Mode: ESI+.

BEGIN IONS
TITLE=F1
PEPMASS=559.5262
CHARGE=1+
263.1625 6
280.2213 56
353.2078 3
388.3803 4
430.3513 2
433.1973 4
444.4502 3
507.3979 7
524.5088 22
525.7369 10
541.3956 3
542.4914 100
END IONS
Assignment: Best ion formula, uncertain: C36H67N2O2+. Another ion of the same compound would help confirm this. RT = 29.7 min

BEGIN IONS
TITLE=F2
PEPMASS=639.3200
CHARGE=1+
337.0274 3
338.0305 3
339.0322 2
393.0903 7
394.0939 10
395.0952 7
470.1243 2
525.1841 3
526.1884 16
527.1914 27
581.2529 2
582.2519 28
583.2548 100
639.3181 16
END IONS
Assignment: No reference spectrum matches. Ranked ion formulas (unconfirmed): C34H48NaO10+ 0.10. Neutral losses: C4H8 to 583.2548. RT = 31.5 min

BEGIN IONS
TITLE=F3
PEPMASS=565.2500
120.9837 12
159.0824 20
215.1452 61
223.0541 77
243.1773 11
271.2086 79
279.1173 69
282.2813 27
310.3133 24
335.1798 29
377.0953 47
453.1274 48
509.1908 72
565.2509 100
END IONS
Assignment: Best ion formula, uncertain: C29H43O7P2+. Confidence 0.58. RT = 27.7 min.
Peak formulas, by exact mass: 565.2509 = C29H43O7P2+ precursor; 509.1908 = C25H35O7P2+ (C4H8 lost); 453.1274 = C21H27O7P2+; 377.0953 = C15H23O7P2+; 271.2086 = C19H27O+; 243.1773 = C17H23O+; 215.1452 = C15H19O+; 159.0824 = C11H11O+

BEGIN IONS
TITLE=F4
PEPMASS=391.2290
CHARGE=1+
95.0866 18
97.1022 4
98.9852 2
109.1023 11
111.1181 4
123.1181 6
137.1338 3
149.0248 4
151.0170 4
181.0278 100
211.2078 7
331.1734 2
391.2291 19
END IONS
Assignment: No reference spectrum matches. Ranked ion formulas (unconfirmed): C19H36O6P+ 0.28. RT = 26.3 min

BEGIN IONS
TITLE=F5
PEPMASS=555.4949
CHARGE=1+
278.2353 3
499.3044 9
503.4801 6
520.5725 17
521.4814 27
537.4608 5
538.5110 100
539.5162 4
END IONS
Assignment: Best ion formula, uncertain: C36H63N2O2+. Another ion of the same compound would help confirm this. Much of the strong signal is not assigned to this ion. RT = 26.4 min

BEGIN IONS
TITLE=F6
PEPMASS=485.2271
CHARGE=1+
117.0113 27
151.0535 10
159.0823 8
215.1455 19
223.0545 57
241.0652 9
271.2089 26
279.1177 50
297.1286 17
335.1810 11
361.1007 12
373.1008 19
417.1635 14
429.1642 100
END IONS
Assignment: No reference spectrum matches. Ranked ion formulas (unconfirmed): C32H34ClO2+ 0.08. Neutral losses: C4H8 to 429.1642, C5H8 to 417.1635. RT = 28.8 min

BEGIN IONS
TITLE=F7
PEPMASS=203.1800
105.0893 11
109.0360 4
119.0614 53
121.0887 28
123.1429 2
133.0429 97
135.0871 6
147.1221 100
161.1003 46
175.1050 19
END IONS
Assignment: Best ion formula, uncertain: C15H23+. This scan alone may not settle the call. Much of the strong signal is not assigned to this ion. RT = 26.8 min

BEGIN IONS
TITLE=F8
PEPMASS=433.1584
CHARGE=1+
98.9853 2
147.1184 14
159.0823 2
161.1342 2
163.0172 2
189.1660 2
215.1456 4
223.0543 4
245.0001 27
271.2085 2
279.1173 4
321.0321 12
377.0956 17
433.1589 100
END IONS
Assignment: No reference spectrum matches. Ranked ion formulas (unconfirmed): C20H25N4O5S+ 0.14. Neutral losses: C4H8 to 377.0956. RT = 27.7 min

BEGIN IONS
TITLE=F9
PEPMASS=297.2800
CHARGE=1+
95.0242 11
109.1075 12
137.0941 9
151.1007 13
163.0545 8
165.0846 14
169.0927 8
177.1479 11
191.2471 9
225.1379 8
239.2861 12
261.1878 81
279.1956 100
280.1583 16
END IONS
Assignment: The ion is C19H37O2+. This scan alone may not settle the call. Much of the strong signal is not assigned to this ion. RT = 26.0 min

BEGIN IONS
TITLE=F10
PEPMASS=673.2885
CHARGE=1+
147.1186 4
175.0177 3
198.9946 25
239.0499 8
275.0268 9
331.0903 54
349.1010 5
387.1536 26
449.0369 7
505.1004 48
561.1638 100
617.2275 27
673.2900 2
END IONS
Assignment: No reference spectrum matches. Ranked ion formulas (unconfirmed): C28H50O16P+ 0.14. Neutral losses: C4H8 to 617.2275. RT = 27.1 min

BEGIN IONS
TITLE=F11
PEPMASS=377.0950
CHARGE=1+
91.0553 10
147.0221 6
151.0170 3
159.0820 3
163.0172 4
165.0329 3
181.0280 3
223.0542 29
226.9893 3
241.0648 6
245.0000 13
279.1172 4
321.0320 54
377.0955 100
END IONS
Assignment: Likely metal adduct ion. Confidence 0.66. RT = 26.6 min

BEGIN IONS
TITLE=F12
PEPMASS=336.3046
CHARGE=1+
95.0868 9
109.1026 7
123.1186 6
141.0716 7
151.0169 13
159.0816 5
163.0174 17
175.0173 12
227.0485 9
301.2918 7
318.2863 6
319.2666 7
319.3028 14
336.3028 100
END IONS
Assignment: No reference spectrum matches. No confident formula. RT = 25.8 min

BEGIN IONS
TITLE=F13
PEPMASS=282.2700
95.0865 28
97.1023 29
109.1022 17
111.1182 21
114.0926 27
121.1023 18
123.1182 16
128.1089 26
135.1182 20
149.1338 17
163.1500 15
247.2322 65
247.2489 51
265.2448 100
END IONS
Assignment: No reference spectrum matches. No confident formula. Neutral losses: NH3 to 265.2448, H2O + NH3 to 247.2322. RT = 28.6 min

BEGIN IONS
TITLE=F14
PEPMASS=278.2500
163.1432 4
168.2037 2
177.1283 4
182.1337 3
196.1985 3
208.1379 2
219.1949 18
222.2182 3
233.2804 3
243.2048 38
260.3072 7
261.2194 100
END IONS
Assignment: The ion is C18H32NO+. This scan alone may not settle the call. RT = 27.3 min

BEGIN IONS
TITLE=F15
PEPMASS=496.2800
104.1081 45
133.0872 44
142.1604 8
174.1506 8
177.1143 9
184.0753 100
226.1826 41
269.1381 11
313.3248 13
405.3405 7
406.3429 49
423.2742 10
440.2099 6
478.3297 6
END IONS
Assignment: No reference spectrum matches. No confident formula. Low-mass fragments fit 142.1604 C9H20N+, 104.1081 C5H14NO+. Possible markers: 104.1081 (choline). RT = 28.0 min

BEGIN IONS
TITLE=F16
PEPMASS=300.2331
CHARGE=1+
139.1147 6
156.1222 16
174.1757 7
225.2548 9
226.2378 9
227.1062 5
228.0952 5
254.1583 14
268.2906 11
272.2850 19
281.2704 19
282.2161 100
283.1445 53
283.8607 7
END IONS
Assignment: The ion is C18H31NNaO+. Another ion of the same compound would help confirm this. Much of the strong signal is not assigned to this ion. RT = 26.0 min

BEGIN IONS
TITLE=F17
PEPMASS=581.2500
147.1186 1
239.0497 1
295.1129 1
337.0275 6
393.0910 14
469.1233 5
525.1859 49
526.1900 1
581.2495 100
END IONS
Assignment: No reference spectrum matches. Ranked ion formulas (unconfirmed): C25H41O15+ 0.41. Neutral losses: C4H8 to 525.1859. RT = 29.1 min

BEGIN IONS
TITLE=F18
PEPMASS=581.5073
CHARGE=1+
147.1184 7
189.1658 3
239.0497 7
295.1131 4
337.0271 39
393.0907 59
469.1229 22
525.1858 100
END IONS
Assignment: Best ion formula, uncertain: C36H66N2NaO2+. Another ion of the same compound would help confirm this. Much of the strong signal is not assigned to this ion. RT = 28.1 min

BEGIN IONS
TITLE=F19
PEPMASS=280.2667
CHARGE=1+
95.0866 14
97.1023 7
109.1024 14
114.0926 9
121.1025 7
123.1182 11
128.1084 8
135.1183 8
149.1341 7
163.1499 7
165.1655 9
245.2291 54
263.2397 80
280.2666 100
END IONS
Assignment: Tentatively the lipid FA 18:2 amide (C18H33NO, [M+H]+). Confidence 0.56. RT = 28.3 min.
Peak formulas, by exact mass: 280.2666 = C18H34NO+ precursor; 263.2397 = C18H31O+ (NH3 lost); 245.2291 = C18H29+ (H2O + NH3 lost); 165.1655 = C12H21+; 163.1499 = C12H19+; 149.1341 = C11H17+; 135.1183 = C10H15+; 128.1084 = C7H14NO+; 123.1182 = C9H15+; 121.1025 = C9H13+; 114.0926 = C6H12NO+; 109.1024 = C8H13+; 97.1023 = C7H13+; 95.0866 = C7H11+

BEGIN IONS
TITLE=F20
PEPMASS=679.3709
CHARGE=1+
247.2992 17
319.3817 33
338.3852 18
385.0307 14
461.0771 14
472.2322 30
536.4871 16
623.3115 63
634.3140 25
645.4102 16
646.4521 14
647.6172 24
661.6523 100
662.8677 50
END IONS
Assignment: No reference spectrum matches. No confident formula. Neutral losses: C2H7N to 634.3140, C4H8 to 623.3115. RT = 29.5 min

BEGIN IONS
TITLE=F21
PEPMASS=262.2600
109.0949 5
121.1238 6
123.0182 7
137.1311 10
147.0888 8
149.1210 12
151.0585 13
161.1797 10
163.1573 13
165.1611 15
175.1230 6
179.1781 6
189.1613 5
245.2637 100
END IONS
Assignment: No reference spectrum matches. No confident formula. Low-mass fragments fit 163.1573 C6H19N4O+. RT = 26.7 min

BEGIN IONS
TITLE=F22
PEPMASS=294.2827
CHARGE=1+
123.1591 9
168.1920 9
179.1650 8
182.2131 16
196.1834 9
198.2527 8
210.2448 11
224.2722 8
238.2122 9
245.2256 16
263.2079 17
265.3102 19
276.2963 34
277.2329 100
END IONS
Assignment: Best ion formula, uncertain: C19H36NO+. This scan alone may not settle the call. Much of the strong signal is not assigned to this ion. RT = 29.6 min

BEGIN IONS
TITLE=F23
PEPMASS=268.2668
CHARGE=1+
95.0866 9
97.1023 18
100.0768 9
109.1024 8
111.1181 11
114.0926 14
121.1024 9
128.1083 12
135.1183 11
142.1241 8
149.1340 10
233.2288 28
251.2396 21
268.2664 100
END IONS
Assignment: Tentatively the lipid FA 17:1 amide (C17H33NO, [M+H]+). Confidence 0.54. RT = 29.3 min.
Peak formulas, by exact mass: 268.2664 = C17H34NO+ precursor; 251.2396 = C17H31O+ (NH3 lost); 233.2288 = C17H29+ (H2O + NH3 lost); 142.1241 = C8H16NO+; 135.1183 = C10H15+; 128.1083 = C7H14NO+; 121.1024 = C9H13+; 114.0926 = C6H12NO+; 111.1181 = C8H15+; 109.1024 = C8H13+; 100.0768 = C5H10NO+; 97.1023 = C7H13+; 95.0866 = C7H11+

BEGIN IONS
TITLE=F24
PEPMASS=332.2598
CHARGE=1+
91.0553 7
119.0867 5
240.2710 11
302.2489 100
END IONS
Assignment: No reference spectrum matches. Ranked ion formulas (unconfirmed): C21H34NO2+ 0.74. The first would be C21H33NO2 as [M+H]+. Under C21H34NO2+: fragments: 302.2489 C20H32NO+, 119.0867 C9H11+, 91.0553 C7H7+. Neutral losses: CH2O to 302.2489. RT = 26.1 min

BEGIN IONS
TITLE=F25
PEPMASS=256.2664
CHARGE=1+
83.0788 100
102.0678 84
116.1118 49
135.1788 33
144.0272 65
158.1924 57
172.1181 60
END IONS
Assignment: Best ion formula, uncertain: C16H34NO+. This scan alone may not settle the call. Much of the strong signal is not assigned to this ion. RT = 30.3 min

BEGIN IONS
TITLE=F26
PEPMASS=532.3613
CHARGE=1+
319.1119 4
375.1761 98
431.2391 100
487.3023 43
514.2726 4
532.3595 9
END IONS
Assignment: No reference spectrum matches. Ranked ion formulas (unconfirmed): C38H46NO+ 0.32. Neutral losses: C2H7N to 487.3023. RT = 25.4 min

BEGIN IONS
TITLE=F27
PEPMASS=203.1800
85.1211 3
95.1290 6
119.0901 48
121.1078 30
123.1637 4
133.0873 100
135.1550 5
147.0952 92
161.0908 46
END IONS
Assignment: Best ion formula, uncertain: C15H23+. This scan alone may not settle the call. Much of the strong signal is not assigned to this ion. RT = 28.1 min

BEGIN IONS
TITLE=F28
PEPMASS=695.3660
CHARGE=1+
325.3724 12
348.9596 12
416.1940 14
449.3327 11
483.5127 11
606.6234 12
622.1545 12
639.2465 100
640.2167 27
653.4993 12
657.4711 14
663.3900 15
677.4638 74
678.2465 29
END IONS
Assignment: Best ion formula, uncertain: C35H57N2O8P2+. Another ion of the same compound would help confirm this. Much of the strong signal is not assigned to this ion. RT = 28.7 min

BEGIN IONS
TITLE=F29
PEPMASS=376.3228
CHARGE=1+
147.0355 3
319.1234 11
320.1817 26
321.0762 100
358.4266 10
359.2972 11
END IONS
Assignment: Best ion formula, uncertain: C22H43NNaO2+. Another ion of the same compound would help confirm this. RT = 28.0 min

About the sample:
Source: Mus musculus
Instrument: LTQ Orbitrap Velos
Preparation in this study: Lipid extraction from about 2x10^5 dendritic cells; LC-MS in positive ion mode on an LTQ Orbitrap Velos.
Sample: treatment: West Nile virus wild type (WNV-NY); material: dendritic cells; time: 4 h; method: lipidomics, positive mode, LTQ Orbitrap Velos
Data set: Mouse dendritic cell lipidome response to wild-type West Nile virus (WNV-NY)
